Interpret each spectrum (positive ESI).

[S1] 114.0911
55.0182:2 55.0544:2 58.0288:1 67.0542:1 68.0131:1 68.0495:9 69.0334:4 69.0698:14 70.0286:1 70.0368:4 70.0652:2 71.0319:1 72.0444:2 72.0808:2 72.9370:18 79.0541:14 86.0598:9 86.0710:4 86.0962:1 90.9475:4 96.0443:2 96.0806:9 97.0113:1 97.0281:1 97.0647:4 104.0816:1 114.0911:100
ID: Tentatively Caprolactam, OC1=NCCCCC1 (C6H11NO, [M+H]+). Retention time: 0.2 min.
Peak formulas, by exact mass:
  55.0182 = C3H3O+ loss of C3H9N
  55.0544 = C4H7+ loss of C2H5NO
  58.0288 = C2H4NO+ loss of C4H8
  67.0542 = C5H7+ loss of CH5NO
  68.0495 = C4H6N+ loss of C2H6O
  69.0334 = C4H5O+ loss of C2H7N
  69.0698 = C5H9+ loss of CH3NO
  70.0286 = C3H4NO+ loss of C3H8
  70.0652 = C4H8N+ loss of C2H4O
  72.0444 = C3H6NO+ loss of C3H6
  72.0808 = C4H10N+ loss of C2H2O
  79.0541 = C6H7+ loss of H2O + NH3
  86.0598 = C4H8NO+ loss of C2H4
  86.0962 = C5H12N+ loss of CO
  96.0806 = C6H10N+ loss of H2O
  97.0647 = C6H9O+ loss of NH3
  114.0911 = precursor
Possible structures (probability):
  Caprolactam, OC1=NCCCCC1 as [M+H]+ (53%)
  Aminocaproic acid, NCCCCCC(=O)O as [M+H-H2O]+ (4%)
  other (43%)

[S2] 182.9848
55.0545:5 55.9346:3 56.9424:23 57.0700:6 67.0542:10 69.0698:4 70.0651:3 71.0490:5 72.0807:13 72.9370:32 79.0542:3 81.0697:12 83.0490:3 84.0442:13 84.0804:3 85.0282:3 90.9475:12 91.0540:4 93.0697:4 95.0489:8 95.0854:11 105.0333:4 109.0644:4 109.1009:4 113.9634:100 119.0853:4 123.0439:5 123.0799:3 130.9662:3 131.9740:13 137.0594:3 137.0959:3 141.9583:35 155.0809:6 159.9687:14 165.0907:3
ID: Reads as inorganic or metal-containing ion. Retention time: 0.2 min.

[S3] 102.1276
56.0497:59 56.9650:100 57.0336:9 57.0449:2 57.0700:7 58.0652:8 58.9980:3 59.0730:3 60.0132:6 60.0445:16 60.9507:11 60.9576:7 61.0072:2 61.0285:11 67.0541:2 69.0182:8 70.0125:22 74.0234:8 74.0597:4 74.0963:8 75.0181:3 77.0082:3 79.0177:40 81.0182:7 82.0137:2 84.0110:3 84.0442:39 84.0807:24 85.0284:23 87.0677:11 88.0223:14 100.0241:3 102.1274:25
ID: Tentative composition C6H16N+. Much of the strong signal is not assigned to this ion. Retention time: 0.2 min.

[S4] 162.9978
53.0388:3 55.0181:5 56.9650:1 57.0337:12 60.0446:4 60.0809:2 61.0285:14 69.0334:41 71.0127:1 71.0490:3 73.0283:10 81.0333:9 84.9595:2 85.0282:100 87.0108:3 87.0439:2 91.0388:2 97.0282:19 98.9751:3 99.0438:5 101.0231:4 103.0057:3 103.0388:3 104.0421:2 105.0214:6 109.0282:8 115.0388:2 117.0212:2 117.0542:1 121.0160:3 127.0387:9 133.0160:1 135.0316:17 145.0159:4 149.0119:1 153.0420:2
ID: Reads as inorganic or metal-containing ion. This scan alone may not settle the call. Retention time: 0.2 min.

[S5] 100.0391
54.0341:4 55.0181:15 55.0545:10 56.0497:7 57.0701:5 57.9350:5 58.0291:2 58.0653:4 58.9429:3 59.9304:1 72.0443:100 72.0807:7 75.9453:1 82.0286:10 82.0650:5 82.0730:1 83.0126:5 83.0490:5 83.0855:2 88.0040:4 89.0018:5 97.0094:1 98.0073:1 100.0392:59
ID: Tentatively Succinimide, O=C1CCC(=O)N1 (C4H5NO2, [M+H]+). Retention time: 0.2 min.
Peak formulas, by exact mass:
  54.0341 = C3H4N+ loss of CH2O2
  55.0181 = C3H3O+ loss of CH3NO
  56.0497 = C3H6N+ loss of CO2
  72.0443 = C3H6NO+ loss of CO
  82.0286 = C4H4NO+ loss of H2O
  83.0126 = C4H3O2+ loss of NH3
  100.0392 = precursor
Possible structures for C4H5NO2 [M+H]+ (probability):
  Succinimide, O=C1CCC(=O)N1 (56%)
  5-iminooxolan-2-one, N=C1CCC(=O)O1 (12%)
  other (32%)

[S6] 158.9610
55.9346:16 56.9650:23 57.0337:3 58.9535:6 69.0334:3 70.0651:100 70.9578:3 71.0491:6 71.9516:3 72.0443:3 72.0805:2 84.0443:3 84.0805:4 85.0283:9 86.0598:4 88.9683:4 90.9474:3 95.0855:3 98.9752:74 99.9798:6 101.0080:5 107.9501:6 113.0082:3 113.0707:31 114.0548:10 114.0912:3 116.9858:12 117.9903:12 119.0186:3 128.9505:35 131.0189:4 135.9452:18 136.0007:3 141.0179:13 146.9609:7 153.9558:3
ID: Reads as iron adduct ion (FeC3H5NO3+). This scan alone may not settle the call. Retention time: 0.2 min.

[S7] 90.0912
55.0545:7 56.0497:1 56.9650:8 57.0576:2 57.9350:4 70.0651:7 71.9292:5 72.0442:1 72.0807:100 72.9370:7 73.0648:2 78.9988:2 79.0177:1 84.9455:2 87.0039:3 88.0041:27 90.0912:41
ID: [M+H]+ of C4H11NO, probably Dimethylethanolamine, CN(C)CCO. Likely class: Organonitrogen compounds. Retention time: 0.2 min.
Peak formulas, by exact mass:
  55.0545 = C4H7+ loss of H2O + NH3
  72.0807 = C4H10N+ loss of H2O
  90.0912 = precursor
Possible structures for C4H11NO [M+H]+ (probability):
  Dimethylethanolamine, CN(C)CCO (74%)
  1-(dimethylamino)ethanol, CC(O)N(C)C (4%)
  1-(methylamino)propan-2-ol, CNCC(C)O (3%)
  other (19%)

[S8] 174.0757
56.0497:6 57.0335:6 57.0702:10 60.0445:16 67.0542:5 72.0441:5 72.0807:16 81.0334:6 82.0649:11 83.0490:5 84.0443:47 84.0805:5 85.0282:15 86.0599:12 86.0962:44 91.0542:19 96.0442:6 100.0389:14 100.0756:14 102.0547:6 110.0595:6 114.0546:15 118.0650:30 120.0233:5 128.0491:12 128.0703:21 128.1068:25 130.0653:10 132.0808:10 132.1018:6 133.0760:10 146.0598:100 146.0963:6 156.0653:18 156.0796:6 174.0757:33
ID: Ion formula C7H12NO4+; adduct and structure open. Retention time: 0.2 min.
Peak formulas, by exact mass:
  56.0497 = C3H6N+
  57.0335 = C3H5O+
  57.0702 = C4H9+
  60.0445 = C2H6NO+
  67.0542 = C5H7+
  72.0441 = C3H6NO+
  72.0807 = C4H10N+
  81.0334 = C5H5O+ loss of C2H7NO3
  82.0649 = C5H8N+ loss of C2H4O4
  83.0490 = C5H7O+ loss of C2H5NO3
  84.0443 = C4H6NO+ loss of C3H6O3
  84.0805 = C5H10N+ loss of C2H2O4
  85.0282 = C4H5O2+ loss of C3H7NO2
  86.0599 = C4H8NO+ loss of C3H4O3
  86.0962 = C5H12N+ loss of C2O4
  96.0442 = C5H6NO+ loss of C2H6O3
  100.0389 = C4H6NO2+ loss of C3H6O2
  100.0756 = C5H10NO+ loss of C2H2O3
  102.0547 = C4H8NO2+ loss of C3H4O2
  110.0595 = C6H8NO+ loss of CH2O2 + H2O
  114.0546 = C5H8NO2+ loss of C2H4O2
  128.0703 = C6H10NO2+ loss of CH2O2
  156.0653 = C7H10NO3+ loss of H2O
  174.0757 = precursor

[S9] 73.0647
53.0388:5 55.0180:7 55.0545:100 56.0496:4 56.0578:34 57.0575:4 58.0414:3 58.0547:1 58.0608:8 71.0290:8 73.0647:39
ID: C4H9O+; most likely C4H8O as [M+H]+. No structure assigned. Likely class: Organooxygen compounds. Retention time: 0.2 min.
Peak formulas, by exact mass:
  55.0545 = C4H7+ loss of H2O
  73.0647 = precursor
Possible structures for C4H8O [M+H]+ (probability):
  2-methylpropanal, CC(C)C=O (33%)
  Butanal, CCCC=O (11%)
  Butanone, CCC(C)=O (10%)
  other (46%)

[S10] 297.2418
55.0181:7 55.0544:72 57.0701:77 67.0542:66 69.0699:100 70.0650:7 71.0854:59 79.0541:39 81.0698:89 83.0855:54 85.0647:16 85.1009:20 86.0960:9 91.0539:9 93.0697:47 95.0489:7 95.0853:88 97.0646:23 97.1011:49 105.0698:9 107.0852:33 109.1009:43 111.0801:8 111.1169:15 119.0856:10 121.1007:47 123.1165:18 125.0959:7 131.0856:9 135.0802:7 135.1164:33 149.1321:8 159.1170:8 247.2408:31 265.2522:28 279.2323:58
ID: Tentatively the lipid FA 18:1;O2 (C18H34O4, [M+H-H2O]+). Retention time: 0.1 min.
Peak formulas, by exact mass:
  55.0181 = C3H3O+
  55.0544 = C4H7+
  57.0701 = C4H9+
  67.0542 = C5H7+
  69.0699 = C5H9+
  71.0854 = C5H11+
  79.0541 = C6H7+
  81.0698 = C6H9+
  83.0855 = C6H11+
  85.0647 = C5H9O+
  85.1009 = C6H13+
  91.0539 = C7H7+
  93.0697 = C7H9+
  95.0489 = C6H7O+
  95.0853 = C7H11+
  97.0646 = C6H9O+
  97.1011 = C7H13+
  105.0698 = C8H9+
  107.0852 = C8H11+
  109.1009 = C8H13+
  111.0801 = C7H11O+
  111.1169 = C8H15+
  119.0856 = C9H11+
  121.1007 = C9H13+
  123.1165 = C9H15+
  125.0959 = C8H13O+
  131.0856 = C10H11+
  135.0802 = C9H11O+
  135.1164 = C10H15+
  149.1321 = C11H17+
  159.1170 = C12H15+
  279.2323 = C18H31O2+ loss of H2O

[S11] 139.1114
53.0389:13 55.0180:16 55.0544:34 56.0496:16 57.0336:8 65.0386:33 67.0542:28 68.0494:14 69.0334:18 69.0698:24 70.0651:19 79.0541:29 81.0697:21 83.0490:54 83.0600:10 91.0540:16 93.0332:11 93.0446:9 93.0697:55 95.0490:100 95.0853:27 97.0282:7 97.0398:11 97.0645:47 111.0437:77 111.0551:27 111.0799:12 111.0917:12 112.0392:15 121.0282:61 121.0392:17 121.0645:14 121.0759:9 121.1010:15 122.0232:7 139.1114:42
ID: Precursor loses H2O to 121.1010, C3H6 to 97.0645, C2H6O to 93.0697, C4H8 to 83.0490. By mass alone: 121.1010 C9H13+, 111.0917 C6H11N2+, 111.0799 C7H11O+, 97.0645 C6H9O+, 95.0853 C7H11+, 95.0490 C6H7O+, 93.0697 C7H9+, 83.0600 C4H7N2+, 83.0490 C5H7O+, 81.0697 C6H9+, 79.0541 C6H7+, 70.0651 C4H8N+, 69.0698 C5H9+, 69.0334 C4H5O+, 68.0494 C4H6N+, 67.0542 C5H7+, 65.0386 C5H5+, 57.0336 C3H5O+, 55.0544 C4H7+, 55.0180 C3H3O+, 53.0389 C4H5+. Often a marker: 70.0651 (proline immonium); isomers are possible. No formula scored well. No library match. Retention time: 0.2 min.

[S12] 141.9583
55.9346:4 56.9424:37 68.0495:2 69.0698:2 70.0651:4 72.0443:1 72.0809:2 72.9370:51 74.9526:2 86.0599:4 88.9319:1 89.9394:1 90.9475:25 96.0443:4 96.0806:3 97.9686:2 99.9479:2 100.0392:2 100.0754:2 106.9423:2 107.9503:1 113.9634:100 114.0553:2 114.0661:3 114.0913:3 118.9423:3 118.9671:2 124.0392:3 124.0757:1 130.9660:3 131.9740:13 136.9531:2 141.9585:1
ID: Reads as inorganic or metal-containing ion. Retention time: 0.2 min.

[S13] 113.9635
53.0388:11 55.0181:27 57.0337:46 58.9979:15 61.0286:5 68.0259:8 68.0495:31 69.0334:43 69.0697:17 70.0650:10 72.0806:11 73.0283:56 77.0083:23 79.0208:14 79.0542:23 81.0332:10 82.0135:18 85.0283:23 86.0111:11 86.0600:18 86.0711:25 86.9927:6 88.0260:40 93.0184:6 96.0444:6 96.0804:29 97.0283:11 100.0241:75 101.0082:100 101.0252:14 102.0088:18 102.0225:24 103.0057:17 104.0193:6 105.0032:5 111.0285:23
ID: No formula scored well. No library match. Retention time: 0.2 min.

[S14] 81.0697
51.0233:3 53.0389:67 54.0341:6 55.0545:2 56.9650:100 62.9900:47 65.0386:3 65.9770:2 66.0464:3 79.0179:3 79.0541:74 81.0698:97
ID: Ion formula C6H9+; adduct and structure open. Retention time: 0.2 min.

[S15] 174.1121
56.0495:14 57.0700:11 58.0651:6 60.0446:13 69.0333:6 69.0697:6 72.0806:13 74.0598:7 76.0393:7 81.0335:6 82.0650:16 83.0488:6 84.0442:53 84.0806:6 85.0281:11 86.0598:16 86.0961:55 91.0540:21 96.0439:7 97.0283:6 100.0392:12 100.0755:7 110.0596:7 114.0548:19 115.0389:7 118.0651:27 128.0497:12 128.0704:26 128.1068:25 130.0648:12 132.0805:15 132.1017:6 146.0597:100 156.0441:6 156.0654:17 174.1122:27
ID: C8H16NO3+; most likely C8H15NO3 as [M+H]+. No structure assigned. Likely class: Carboxylic acids and derivatives. Retention time: 0.2 min.
Peak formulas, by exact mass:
  56.0495 = C3H6N+
  57.0700 = C4H9+
  58.0651 = C3H8N+
  60.0446 = C2H6NO+
  69.0333 = C4H5O+
  69.0697 = C5H9+
  72.0806 = C4H10N+
  74.0598 = C3H8NO+
  76.0393 = C2H6NO2+ loss of C6H10O
  81.0335 = C5H5O+ loss of C3H11NO2
  82.0650 = C5H8N+ loss of C3H8O3
  83.0488 = C5H7O+ loss of C3H9NO2
  84.0442 = C4H6NO+ loss of C4H10O2
  84.0806 = C5H10N+ loss of C3H6O3
  85.0281 = C4H5O2+ loss of C4H11NO
  86.0598 = C4H8NO+ loss of C4H8O2
  86.0961 = C5H12N+ loss of C3H4O3
  91.0540 = C7H7+ loss of CH9NO3
  96.0439 = C5H6NO+ loss of C3H10O2
  97.0283 = C5H5O2+ loss of C3H11NO
  100.0392 = C4H6NO2+ loss of C4H10O
  100.0755 = C5H10NO+ loss of C3H6O2
  110.0596 = C6H8NO+ loss of C2H8O2
  114.0548 = C5H8NO2+ loss of C3H8O
  115.0389 = C5H7O3+ loss of C3H9N
  128.0704 = C6H10NO2+ loss of C2H6O
  128.1068 = C7H14NO+ loss of CH2O2
  132.1017 = C6H14NO2+ loss of C2H2O
  174.1122 = precursor
Possible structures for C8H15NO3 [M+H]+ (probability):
  N-acetyl-l-leucine, CC(=O)NC(CC(C)C)C(=O)O (22%)
  N-Acetyl-allo-isoleucine, CCC(C)C(NC(C)=O)C(=O)O (7%)
  N-acetyl-d-norleucine, CCCCC(NC(C)=O)C(=O)O (4%)
  other (67%)

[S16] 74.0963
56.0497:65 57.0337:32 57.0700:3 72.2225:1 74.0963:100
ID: Tentative composition C4H12N+. Retention time: 0.2 min.

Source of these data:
Organism or sample type: Mus musculus
Instrument: Q Exactive
Study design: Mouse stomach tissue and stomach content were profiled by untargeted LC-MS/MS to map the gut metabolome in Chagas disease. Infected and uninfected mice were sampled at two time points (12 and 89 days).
Material: stomach tissue
Method: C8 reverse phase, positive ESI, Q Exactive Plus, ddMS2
Study: Mice GIMap Stomach Positive
Repository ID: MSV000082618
